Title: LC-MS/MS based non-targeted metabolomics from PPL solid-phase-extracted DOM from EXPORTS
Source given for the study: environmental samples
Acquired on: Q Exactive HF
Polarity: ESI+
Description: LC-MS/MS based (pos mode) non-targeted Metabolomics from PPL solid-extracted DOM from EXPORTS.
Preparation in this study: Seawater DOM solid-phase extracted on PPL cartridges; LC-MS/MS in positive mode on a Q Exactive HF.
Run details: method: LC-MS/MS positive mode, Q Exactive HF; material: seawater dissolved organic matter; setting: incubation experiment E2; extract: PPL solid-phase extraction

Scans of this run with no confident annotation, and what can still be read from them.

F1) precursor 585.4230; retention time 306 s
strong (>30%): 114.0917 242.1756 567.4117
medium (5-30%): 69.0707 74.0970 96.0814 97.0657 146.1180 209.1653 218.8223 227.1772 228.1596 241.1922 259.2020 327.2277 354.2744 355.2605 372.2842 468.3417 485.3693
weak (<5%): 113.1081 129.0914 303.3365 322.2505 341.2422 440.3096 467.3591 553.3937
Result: Tentatively COC(=O)CCCCCNC(=O)CCCCCNC(=O)CCCCCNC(=O)CCCCCNC(=O)OC(C)(C)C or a related isomer (C30H56N4O7, [M+H]+). (p = 0.51).
Ranked candidates for C30H56N4O7 [M+H]+: COC(=O)CCCCCNC(=O)CCCCCNC(=O)CCCCCNC(=O)CCCCCNC(=O)OC(C)(C)C, p=27% | none of these, p=73%
Assigned peaks: 355.2605: C19H35N2O4+ | 322.2505: C18H32N3O2+ | 259.2020: C13H27N2O3+ | 242.1756: C13H24NO3+ | 241.1922: C13H25N2O2+ | 228.1596: C12H22NO3+ | 209.1653: C12H21N2O+ | 146.1180: C7H16NO2+ | 129.0914: C7H13O2+ | 114.0917: C6H12NO+ | 97.0657: C6H9O+ | 96.0814: C6H10N+ | 74.0970: C4H12N+ | 69.0707: C5H9+

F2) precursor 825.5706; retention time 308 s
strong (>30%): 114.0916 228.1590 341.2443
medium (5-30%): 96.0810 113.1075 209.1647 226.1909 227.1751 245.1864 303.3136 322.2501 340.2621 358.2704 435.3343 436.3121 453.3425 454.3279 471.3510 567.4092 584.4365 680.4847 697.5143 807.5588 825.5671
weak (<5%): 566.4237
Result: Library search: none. Formula: undetermined. Small ions: 114.0916 C6H12NO+, 113.1075 C6H13N2+, 96.0810 C6H10N+.

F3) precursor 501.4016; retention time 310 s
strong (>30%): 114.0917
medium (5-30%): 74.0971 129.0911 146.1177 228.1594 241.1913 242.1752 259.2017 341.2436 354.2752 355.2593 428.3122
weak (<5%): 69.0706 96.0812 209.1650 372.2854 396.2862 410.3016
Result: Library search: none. Formula candidates: C26H53N4O5+, score 0.10. Small ions: 146.1177 C7H16NO2+, 129.0911 C7H13O2+, 114.0917 C6H12NO+, 74.0971 C4H12N+.

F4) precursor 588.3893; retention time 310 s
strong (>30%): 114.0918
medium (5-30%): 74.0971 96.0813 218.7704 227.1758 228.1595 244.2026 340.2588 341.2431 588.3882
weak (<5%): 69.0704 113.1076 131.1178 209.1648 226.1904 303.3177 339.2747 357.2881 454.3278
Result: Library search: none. Formula: undetermined. Small ions: 114.0918 C6H12NO+, 96.0813 C6H10N+, 74.0971 C4H12N+.

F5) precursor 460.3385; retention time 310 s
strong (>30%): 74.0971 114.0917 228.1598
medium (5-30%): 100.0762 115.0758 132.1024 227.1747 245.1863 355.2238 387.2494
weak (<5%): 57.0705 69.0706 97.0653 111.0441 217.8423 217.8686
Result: Ion formula probably C23H46N3O6+. (p = 0.55).
Assigned peaks: 387.2494: C19H35N2O6+ | 245.1863: C12H25N2O3+ | 228.1598: C12H22NO3+ | 132.1024: C6H14NO2+ | 115.0758: C6H11O2+ | 114.0917: C6H12NO+ | 100.0762: C5H10NO+ | 74.0971: C4H12N+ | 57.0705: C4H9+

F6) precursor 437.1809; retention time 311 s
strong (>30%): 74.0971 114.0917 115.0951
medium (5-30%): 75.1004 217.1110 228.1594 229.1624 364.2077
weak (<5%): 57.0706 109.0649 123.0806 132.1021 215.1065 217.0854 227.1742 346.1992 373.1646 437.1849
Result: Ion formula probably C22H29O9+. This scan alone may not settle the call. Much of the strong signal is not assigned to this ion.

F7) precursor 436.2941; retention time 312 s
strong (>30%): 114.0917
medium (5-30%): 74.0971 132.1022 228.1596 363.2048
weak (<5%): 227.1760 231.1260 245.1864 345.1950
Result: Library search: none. Formula: undetermined. Small ions: 132.1022 C6H14NO2+, 114.0917 C6H12NO+, 74.0971 C4H12N+.

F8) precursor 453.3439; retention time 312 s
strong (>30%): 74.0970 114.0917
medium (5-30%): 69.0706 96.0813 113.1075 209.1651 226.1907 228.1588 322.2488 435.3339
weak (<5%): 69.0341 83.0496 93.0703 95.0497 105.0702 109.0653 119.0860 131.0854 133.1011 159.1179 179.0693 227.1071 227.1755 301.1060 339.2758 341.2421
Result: Tentatively O=C1CCCCCNC(=O)CCCCCNC(=O)CCCCCNC(=O)CCCCCN1 or a related isomer (C24H44N4O4, [M+H]+). (p = 0.50).
Ranked candidates for C24H44N4O4 [M+H]+: O=C1CCCCCNC(=O)CCCCCNC(=O)CCCCCNC(=O)CCCCCN1, p=11% | none of these, p=89%
Assigned peaks: 435.3339: C24H43N4O3+ | 227.1755: C12H23N2O2+ | 209.1651: C12H21N2O+ | 114.0917: C6H12NO+ | 113.1075: C6H13N2+ | 96.0813: C6H10N+ | 93.0703: C7H9+ | 83.0496: C5H7O+ | 74.0970: C4H12N+ | 69.0706: C5H9+
